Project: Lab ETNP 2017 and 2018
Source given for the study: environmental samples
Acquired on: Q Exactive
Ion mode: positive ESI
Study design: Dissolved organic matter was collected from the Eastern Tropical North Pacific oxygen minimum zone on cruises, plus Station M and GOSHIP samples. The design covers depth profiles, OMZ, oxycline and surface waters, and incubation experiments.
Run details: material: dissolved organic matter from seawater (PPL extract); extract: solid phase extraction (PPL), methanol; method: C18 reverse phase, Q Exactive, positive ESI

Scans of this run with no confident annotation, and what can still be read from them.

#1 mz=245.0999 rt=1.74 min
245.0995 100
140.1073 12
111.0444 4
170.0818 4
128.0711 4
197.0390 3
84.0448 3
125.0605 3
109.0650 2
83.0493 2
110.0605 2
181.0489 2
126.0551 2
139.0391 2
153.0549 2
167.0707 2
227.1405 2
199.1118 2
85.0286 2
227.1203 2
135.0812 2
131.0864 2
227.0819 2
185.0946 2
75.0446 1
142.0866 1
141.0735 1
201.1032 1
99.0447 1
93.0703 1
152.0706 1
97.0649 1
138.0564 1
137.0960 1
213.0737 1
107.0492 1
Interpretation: Neutral losses: CH4O to 213.0737. Fragments with one fitting formula: 170.0818 C8H12NO3+, 152.0706 C8H10NO2+, 142.0866 C7H12NO2+, 140.1073 C8H14NO+, 137.0960 C9H13O+, 135.0812 C9H11O+, 131.0864 C10H11+, 128.0711 C6H10NO2+, 126.0551 C6H8NO2+, 110.0605 C6H8NO+, 109.0650 C7H9O+, 107.0492 C7H7O+, 93.0703 C7H9+, 84.0448 C4H6NO+, 83.0493 C5H7O+, 75.0446 C3H7O2+.

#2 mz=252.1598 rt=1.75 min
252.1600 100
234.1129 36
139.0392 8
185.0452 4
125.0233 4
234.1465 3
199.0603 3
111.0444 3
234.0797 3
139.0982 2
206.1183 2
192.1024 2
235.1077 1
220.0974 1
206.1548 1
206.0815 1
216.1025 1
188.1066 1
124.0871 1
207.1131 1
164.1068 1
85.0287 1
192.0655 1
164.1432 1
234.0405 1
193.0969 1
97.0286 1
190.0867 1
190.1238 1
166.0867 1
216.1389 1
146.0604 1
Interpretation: Tentative composition C14H22NO3+.

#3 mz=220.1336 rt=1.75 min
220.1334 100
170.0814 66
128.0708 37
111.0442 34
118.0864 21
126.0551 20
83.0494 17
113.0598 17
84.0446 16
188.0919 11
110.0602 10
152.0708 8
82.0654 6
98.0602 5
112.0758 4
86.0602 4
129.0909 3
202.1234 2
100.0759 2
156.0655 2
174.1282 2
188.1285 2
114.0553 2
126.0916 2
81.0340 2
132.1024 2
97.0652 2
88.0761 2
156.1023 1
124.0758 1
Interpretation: Ion C13H18NO2+, likely [M+H]+ of C13H17NO2; structure open.
Annotated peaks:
- 220.1334 = precursor
- 152.0708 = C8H10NO2+ (loss of C5H8)
- 129.0909 = C7H13O2+ (loss of C6H5N)
- 128.0708 = C6H10NO2+ (loss of C7H8)
- 126.0551 = C6H8NO2+ (loss of C7H10)
- 118.0864 = C5H12NO2+
- 113.0598 = C6H9O2+
- 112.0758 = C6H10NO+
- 111.0442 = C6H7O2+
- 110.0602 = C6H8NO+
- 98.0602 = C5H8NO+
- 86.0602 = C4H8NO+
- 84.0446 = C4H6NO+
- 83.0494 = C5H7O+
- 82.0654 = C5H8N+

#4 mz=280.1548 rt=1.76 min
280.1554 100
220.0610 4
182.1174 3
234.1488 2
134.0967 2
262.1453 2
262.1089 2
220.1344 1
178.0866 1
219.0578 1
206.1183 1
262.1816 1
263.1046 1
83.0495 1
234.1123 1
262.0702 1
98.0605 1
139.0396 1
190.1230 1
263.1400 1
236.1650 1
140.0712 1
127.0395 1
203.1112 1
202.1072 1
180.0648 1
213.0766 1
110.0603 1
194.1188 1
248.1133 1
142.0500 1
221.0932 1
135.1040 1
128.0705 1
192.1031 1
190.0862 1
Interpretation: The ion is C15H22NO4+.
Annotated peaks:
- 280.1554 = precursor
- 262.1453 = C15H20NO3+ (loss of H2O)
- 236.1650 = C14H22NO2+ (loss of CO2)
- 234.1488 = C14H20NO2+ (loss of CH2O2)
- 234.1123 = C13H16NO3+ (loss of C2H6O)
- 220.1344 = C13H18NO2+ (loss of C2H4O2)
- 206.1183 = C12H16NO2+ (loss of C3H6O2)
- 202.1072 = C9H16NO4+ (loss of C6H6)
- 194.1188 = C11H16NO2+ (loss of C4H6O2)
- 192.1031 = C11H14NO2+ (loss of C4H8O2)
- 190.1230 = C12H16NO+ (loss of C3H6O3)
- 190.0862 = C11H12NO2+ (loss of C4H10O2)
- 182.1174 = C10H16NO2+ (loss of C5H6O2)
- 178.0866 = C10H12NO2+
- 142.0500 = C6H8NO3+
- 140.0712 = C7H10NO2+
- 139.0396 = C7H7O3+
- 135.1040 = C9H13N+•
- 134.0967 = C9H12N+
- 128.0705 = C6H10NO2+
- 127.0395 = C6H7O3+
- 110.0603 = C6H8NO+
- 98.0605 = C5H8NO+
- 83.0495 = C5H7O+

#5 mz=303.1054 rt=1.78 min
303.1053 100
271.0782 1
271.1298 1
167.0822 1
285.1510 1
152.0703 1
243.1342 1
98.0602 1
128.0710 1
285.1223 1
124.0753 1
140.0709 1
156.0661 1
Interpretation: The ion is C11H20NaO8+. This scan alone may not settle the call.

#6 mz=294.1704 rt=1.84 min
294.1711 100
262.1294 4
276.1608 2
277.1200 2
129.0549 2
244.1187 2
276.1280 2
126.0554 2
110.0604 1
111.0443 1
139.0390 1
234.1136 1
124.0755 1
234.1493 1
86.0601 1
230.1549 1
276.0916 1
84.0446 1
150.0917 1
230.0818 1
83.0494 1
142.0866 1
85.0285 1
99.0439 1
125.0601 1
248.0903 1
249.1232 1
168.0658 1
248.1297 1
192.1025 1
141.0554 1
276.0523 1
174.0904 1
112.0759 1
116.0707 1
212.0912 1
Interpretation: Tentative composition C16H24NO4+.
Annotated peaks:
- 294.1711 = precursor
- 276.1608 = C16H22NO3+ (loss of H2O)
- 234.1493 = C14H20NO2+ (loss of C2H4O2)
- 234.1136 = C13H16NO3+ (loss of C3H8O)
- 230.1549 = C15H20NO+ (loss of CH2O2 + H2O)
- 212.0912 = C10H14NO4+ (loss of C6H10)
- 192.1025 = C11H14NO2+
- 168.0658 = C8H10NO3+
- 150.0917 = C9H12NO+
- 142.0866 = C7H12NO2+
- 141.0554 = C7H9O3+
- 139.0390 = C7H7O3+
- 129.0549 = C6H9O3+
- 126.0554 = C6H8NO2+
- 125.0601 = C7H9O2+
- 124.0755 = C7H10NO+
- 116.0707 = C5H10NO2+
- 112.0759 = C6H10NO+
- 111.0443 = C6H7O2+
- 110.0604 = C6H8NO+
- 99.0439 = C5H7O2+
- 86.0601 = C4H8NO+
- 85.0285 = C4H5O2+
- 84.0446 = C4H6NO+
- 83.0494 = C5H7O+

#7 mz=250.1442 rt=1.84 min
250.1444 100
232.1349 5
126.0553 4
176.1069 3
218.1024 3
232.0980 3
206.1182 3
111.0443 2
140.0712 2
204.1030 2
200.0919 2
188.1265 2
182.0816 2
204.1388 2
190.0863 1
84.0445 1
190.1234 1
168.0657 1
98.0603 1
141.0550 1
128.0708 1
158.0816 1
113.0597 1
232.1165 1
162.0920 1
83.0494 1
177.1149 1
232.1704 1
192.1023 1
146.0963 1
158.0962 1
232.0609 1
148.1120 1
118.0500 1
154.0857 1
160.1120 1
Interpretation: Tentative composition C14H20NO3+.
Annotated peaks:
- 250.1444 = precursor
- 206.1182 = C12H16NO2+ (loss of C2H4O)
- 204.1388 = C13H18NO+ (loss of CH2O2)
- 204.1030 = C12H14NO2+ (loss of C2H6O)
- 192.1023 = C11H14NO2+ (loss of C3H6O)
- 190.1234 = C12H16NO+ (loss of C2H4O2)
- 190.0863 = C11H12NO2+ (loss of C3H8O)
- 182.0816 = C9H12NO3+ (loss of C5H8)
- 176.1069 = C11H14NO+ (loss of C3H6O2)
- 168.0657 = C8H10NO3+ (loss of C6H10)
- 162.0920 = C10H12NO+ (loss of C4H8O2)
- 160.1120 = C11H14N+ (loss of C3H6O3)
- 158.0962 = C11H12N+ (loss of C3H8O3)
- 158.0816 = C7H12NO3+ (loss of C7H8)
- 154.0857 = C8H12NO2+ (loss of C6H8O)
- 148.1120 = C10H14N+
- 146.0963 = C10H12N+
- 141.0550 = C7H9O3+
- 140.0712 = C7H10NO2+
- 128.0708 = C6H10NO2+
- 126.0553 = C6H8NO2+
- 118.0500 = C4H8NO3+
- 113.0597 = C6H9O2+
- 111.0443 = C6H7O2+
- 98.0603 = C5H8NO+
- 84.0445 = C4H6NO+
- 83.0494 = C5H7O+

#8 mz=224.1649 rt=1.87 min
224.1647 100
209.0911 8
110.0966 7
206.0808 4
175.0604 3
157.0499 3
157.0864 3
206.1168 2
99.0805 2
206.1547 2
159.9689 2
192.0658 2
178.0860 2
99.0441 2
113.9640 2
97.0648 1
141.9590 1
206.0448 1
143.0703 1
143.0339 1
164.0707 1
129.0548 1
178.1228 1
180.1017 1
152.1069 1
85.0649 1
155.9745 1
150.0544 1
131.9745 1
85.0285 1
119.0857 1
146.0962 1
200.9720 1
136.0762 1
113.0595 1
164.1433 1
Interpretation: Tentative composition C13H22NO2+. Another ion of the same compound would help confirm this.

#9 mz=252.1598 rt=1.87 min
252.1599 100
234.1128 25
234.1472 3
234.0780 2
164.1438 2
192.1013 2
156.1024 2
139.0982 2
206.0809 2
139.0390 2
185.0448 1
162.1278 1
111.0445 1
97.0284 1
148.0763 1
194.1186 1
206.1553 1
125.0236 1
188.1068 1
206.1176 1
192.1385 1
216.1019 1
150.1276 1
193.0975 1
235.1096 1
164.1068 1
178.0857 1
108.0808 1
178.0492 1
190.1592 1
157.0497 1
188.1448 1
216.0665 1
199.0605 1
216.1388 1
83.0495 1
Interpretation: Tentative composition C14H22NO3+.

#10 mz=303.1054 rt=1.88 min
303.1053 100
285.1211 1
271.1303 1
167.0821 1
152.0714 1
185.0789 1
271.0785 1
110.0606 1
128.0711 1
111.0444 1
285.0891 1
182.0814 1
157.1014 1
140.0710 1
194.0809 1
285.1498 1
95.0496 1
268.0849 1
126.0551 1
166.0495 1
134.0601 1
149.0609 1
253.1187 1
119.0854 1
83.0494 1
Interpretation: The ion is C11H20NaO8+. This scan alone may not settle the call.

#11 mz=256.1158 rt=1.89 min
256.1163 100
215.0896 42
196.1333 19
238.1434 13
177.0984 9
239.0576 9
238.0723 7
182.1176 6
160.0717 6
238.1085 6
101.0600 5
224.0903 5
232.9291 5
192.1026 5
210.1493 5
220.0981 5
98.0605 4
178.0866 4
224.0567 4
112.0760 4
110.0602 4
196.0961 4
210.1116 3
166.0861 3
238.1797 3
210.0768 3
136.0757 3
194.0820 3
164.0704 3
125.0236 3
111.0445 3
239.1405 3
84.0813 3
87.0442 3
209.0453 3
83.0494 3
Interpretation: Neutral losses: CH4O to 224.0903. Fragments with one fitting formula: 112.0760 C6H10NO+, 101.0600 C5H9O2+, 98.0605 C5H8NO+, 87.0442 C4H7O2+, 84.0813 C5H10N+, 83.0494 C5H7O+.

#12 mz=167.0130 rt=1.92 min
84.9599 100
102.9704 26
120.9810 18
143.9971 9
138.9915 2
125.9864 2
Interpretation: Likely inorganic or metal-containing ion.

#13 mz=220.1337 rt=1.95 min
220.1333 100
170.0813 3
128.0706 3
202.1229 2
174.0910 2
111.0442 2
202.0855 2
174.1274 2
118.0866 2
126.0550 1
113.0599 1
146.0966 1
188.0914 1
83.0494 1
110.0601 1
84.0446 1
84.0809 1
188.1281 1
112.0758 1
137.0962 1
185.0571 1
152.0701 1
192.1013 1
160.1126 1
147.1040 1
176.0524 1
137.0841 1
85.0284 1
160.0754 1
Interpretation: Ion C13H18NO2+, likely [M+H]+ of C13H17NO2; structure open.
Annotated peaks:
- 220.1333 = precursor
- 202.1229 = C13H16NO+ (loss of H2O)
- 192.1013 = C11H14NO2+ (loss of C2H4)
- 174.1274 = C12H16N+ (loss of CH2O2)
- 174.0910 = C11H12NO+ (loss of C2H6O)
- 160.1126 = C11H14N+ (loss of C2H4O2)
- 160.0754 = C10H10NO+ (loss of C3H8O)
- 152.0701 = C8H10NO2+ (loss of C5H8)
- 147.1040 = C10H13N+•
- 146.0966 = C10H12N+ (loss of C3H6O2)
- 137.0962 = C9H13O+ (loss of C4H5NO)
- 137.0841 = C8H11NO+•
- 128.0706 = C6H10NO2+ (loss of C7H8)
- 126.0550 = C6H8NO2+ (loss of C7H10)
- 118.0866 = C5H12NO2+
- 113.0599 = C6H9O2+
- 112.0758 = C6H10NO+
- 111.0442 = C6H7O2+
- 110.0601 = C6H8NO+
- 85.0284 = C4H5O2+
- 84.0809 = C5H10N+
- 84.0446 = C4H6NO+
- 83.0494 = C5H7O+

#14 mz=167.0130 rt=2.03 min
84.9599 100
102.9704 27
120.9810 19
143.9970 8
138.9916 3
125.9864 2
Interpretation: Likely inorganic or metal-containing ion.

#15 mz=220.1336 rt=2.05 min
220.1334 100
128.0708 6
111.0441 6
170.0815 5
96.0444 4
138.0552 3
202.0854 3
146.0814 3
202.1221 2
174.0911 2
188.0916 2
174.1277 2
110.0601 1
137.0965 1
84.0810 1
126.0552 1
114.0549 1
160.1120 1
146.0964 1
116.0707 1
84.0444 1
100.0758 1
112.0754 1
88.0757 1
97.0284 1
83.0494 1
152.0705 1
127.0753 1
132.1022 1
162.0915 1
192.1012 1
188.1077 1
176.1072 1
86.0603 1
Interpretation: Ion C13H18NO2+, likely [M+H]+ of C13H17NO2; structure open.
Annotated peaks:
- 220.1334 = precursor
- 202.1221 = C13H16NO+ (loss of H2O)
- 188.1077 = C12H14NO+ (loss of CH4O)
- 176.1072 = C11H14NO+ (loss of C2H4O)
- 174.1277 = C12H16N+ (loss of CH2O2)
- 174.0911 = C11H12NO+ (loss of C2H6O)
- 162.0915 = C10H12NO+ (loss of C3H6O)
- 160.1120 = C11H14N+ (loss of C2H4O2)
- 152.0705 = C8H10NO2+ (loss of C5H8)
- 146.0964 = C10H12N+ (loss of C3H6O2)
- 138.0552 = C7H8NO2+ (loss of C6H10)
- 137.0965 = C9H13O+ (loss of C4H5NO)
- 132.1022 = C6H14NO2+ (loss of C7H4)
- 128.0708 = C6H10NO2+ (loss of C7H8)
- 127.0753 = C7H11O2+ (loss of C6H7N)
- 126.0552 = C6H8NO2+ (loss of C7H10)
- 116.0707 = C5H10NO2+
- 114.0549 = C5H8NO2+
- 112.0754 = C6H10NO+
- 111.0441 = C6H7O2+
- 110.0601 = C6H8NO+
- 100.0758 = C5H10NO+
- 97.0284 = C5H5O2+
- 96.0444 = C5H6NO+
- 88.0757 = C4H10NO+
- 86.0603 = C4H8NO+
- 84.0810 = C5H10N+
- 84.0444 = C4H6NO+
- 83.0494 = C5H7O+

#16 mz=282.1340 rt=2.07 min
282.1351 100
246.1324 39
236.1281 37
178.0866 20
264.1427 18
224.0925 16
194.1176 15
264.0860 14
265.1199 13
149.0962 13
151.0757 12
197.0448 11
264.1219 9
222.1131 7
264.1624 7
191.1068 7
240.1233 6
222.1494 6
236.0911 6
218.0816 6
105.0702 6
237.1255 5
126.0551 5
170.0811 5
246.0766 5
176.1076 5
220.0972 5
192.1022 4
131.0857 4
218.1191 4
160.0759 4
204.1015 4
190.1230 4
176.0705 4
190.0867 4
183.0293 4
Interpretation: Ion C14H20NO5+, likely [M+H]+ of C14H19NO5; structure open.
Annotated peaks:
- 282.1351 = precursor
- 240.1233 = C12H18NO4+ (loss of C2H2O)
- 236.1281 = C13H18NO3+ (loss of CH2O2)
- 224.0925 = C11H14NO4+ (loss of C3H6O)
- 222.1131 = C12H16NO3+ (loss of C2H4O2)
- 220.0972 = C12H14NO3+ (loss of C2H6O2)
- 218.0816 = C12H12NO3+ (loss of C2H8O2)
- 204.1015 = C12H14NO2+ (loss of C2H6O3)
- 197.0448 = C9H9O5+ (loss of C5H11N)
- 194.1176 = C11H16NO2+ (loss of C3H4O3)
- 192.1022 = C11H14NO2+ (loss of C3H6O3)
- 191.1068 = C12H15O2+ (loss of C2H5NO3)
- 190.1230 = C12H16NO+ (loss of C2H4O4)
- 190.0867 = C11H12NO2+ (loss of C3H8O3)
- 183.0293 = C8H7O5+ (loss of C6H13N)
- 178.0866 = C10H12NO2+
- 176.1076 = C11H14NO+
- 176.0705 = C10H10NO2+
- 170.0811 = C8H12NO3+
- 160.0759 = C10H10NO+
- 151.0757 = C9H11O2+
- 149.0962 = C10H13O+
- 131.0857 = C10H11+
- 126.0551 = C6H8NO2+
- 105.0702 = C8H9+
